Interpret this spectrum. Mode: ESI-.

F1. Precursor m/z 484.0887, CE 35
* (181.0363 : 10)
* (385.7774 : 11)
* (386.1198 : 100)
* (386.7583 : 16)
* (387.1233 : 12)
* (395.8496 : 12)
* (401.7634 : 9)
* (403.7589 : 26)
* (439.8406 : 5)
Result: Reads as inorganic or metal-containing ion.
